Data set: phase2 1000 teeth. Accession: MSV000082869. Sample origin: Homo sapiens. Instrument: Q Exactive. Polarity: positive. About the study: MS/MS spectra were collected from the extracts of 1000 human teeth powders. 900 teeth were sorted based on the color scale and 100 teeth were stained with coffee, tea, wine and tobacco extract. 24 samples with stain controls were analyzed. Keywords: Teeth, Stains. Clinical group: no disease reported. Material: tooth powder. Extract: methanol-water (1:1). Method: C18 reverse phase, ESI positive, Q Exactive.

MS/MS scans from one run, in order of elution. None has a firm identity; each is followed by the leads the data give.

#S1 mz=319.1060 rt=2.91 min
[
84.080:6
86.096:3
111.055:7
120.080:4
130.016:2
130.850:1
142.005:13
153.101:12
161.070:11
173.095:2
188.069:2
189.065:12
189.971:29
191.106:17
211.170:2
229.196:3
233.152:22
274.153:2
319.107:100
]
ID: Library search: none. No formula scored well. Small ions: 153.101 C8H13N2O+, 120.080 C8H10N+, 111.055 C5H7N2O+, 86.096 C5H12N+, 84.080 C5H10N+.

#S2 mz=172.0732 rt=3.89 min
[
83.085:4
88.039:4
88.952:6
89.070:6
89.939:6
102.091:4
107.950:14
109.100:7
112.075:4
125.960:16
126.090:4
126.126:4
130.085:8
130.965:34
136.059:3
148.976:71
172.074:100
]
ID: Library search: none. No formula scored well. Small ions: 109.100 C8H13+, 88.039 C3H6NO2+.

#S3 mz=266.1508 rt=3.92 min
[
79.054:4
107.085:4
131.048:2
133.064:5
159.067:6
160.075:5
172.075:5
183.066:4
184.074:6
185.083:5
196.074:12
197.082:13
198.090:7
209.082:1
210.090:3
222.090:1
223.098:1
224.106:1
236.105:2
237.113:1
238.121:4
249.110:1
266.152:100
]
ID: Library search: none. Candidate ion formulas, none certain: C18H20NO+ (score 0.71, explains 97%). If right, neutral C18H19NO, [M+H]+. Under C18H20NO+: fragments: 198.090 C13H12NO+, 196.074 C13H10NO+, 184.074 C12H10NO+, 172.075 C11H10NO+, 160.075 C10H10NO+, 133.064 C9H9O+. Neutral losses: C2H4 to 238.121, C5H8 to 198.090.

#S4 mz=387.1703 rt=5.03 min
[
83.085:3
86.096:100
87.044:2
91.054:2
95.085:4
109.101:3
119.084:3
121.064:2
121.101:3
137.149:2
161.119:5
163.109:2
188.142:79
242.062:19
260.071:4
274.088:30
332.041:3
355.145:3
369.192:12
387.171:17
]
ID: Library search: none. Candidate ion formulas, none certain: C21H27N2O3S+ (score 0.82, explains 85%). If right, neutral C21H26N2O3S, [M+H]+. Under C21H27N2O3S+: main product ions: 274.088 C15H16NO2S+, 242.062 C14H12NOS+, 188.142 C13H18N+, 86.096 C5H12N+.

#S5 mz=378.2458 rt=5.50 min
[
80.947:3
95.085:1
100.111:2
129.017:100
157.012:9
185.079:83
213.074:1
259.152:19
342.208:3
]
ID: Fragment formulas: 259.152 C13H23O5+, 185.079 C9H13O4+, 157.012 C6H5O5+, 129.017 C5H5O4+. [M+NH4]+ of C18H32O7, probably Tributyl citrate, CCCCOC(=O)CC(O)(CC(=O)OCCCC)C(=O)OCCCC. Likely class: Carboxylic acids and derivatives.
Chance of each structure for C18H32O7 [M+NH4]+: Tributyl citrate, CCCCOC(=O)CC(O)(CC(=O)OCCCC)C(=O)OCCCC: 0.71; tris(2-methylpropyl) 2-hydroxypropane-1,2,3-tricarboxylate, CC(C)COC(=O)CC(O)(CC(=O)OCC(C)C)C(=O)OCC(C)C: 0.05; dibutyl 2-(1-butylperoxyethenyl)-2-hydroxybutanedioate, C=C(OOCCCC)C(O)(CC(=O)OCCCC)C(=O)OCCCC: 0.03; none of these: 0.21

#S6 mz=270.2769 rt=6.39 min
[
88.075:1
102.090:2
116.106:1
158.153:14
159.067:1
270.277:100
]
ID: Assigned ions: 158.153 C9H20NO+, 102.090 C5H12NO+. [M+H]+ of C17H35NO; best candidate, uncertain: N-octylnonanamide, CCCCCCCCNC(=O)CCCCCCCC. Likely class: Fatty Acyls.
Chance of each structure for C17H35NO [M+H]+: N-octylnonanamide, CCCCCCCCNC(=O)CCCCCCCC: 0.70; N-dodecylpentanamide, CCCCCCCCCCCCNC(=O)CCCC: 0.08; 7-methyl-N-octyloctanamide, CCCCCCCCNC(=O)CCCCCC(C)C: 0.06; none of these: 0.16
